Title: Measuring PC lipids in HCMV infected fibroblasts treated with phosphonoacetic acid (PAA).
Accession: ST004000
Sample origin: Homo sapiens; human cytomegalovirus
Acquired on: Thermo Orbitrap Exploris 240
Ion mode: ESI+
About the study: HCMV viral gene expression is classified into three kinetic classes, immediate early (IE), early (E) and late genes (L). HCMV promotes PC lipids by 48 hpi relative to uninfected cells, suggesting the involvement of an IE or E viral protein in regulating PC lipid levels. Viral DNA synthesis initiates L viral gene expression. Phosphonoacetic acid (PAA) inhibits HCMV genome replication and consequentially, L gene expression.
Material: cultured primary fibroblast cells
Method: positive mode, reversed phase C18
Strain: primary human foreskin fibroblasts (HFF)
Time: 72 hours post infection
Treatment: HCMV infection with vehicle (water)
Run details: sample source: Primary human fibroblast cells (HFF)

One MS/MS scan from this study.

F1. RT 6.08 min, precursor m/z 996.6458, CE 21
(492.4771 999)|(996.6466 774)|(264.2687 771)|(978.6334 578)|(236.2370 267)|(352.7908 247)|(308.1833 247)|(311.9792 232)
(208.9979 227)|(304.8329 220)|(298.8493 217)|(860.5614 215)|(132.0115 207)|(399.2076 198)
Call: Ion C50H94NO18+, likely [M+H]+ of C50H93NO18; structure open. (p = 0.77).
Ranked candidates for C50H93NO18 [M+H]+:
  CCCCCCCCCCCCCC=CC(O)C(COC1OC(CO)C(OC2OC(CO)C(OC3OC(CO)C(O)C(O)C3O)C(O)C2O)C(O)C1O)NC(=O)CCCCCCCCCCCCC, p=0.16
  iGb3Cer d18:1/14:0, CCCCCCCCCCCCCC=CC(O)C(COC1OC(CO)C(OC2OC(CO)C(O)C(OC3OC(CO)C(O)C(O)C3O)C2O)C(O)C1O)NC(=O)CCCCCCCCCCCCC, p=0.10
  CCCCCCCCCCCCCCCCCCCCCCCCCC=CC(O)C(COC1OC(CO)C(OC2OC(CO)C(OC3OC(CO)C(O)C(O)C3O)C(O)C2O)C(O)C1O)NC(C)=O, p=0.04
  not listed, p=0.70
Peaks:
  m/z 236.2370 C16H30N+
  m/z 264.2687 C18H34N+
  m/z 492.4771 C32H62NO2+
  m/z 978.6334 C50H92NO17+ (H2O lost)
  m/z 996.6466 precursor
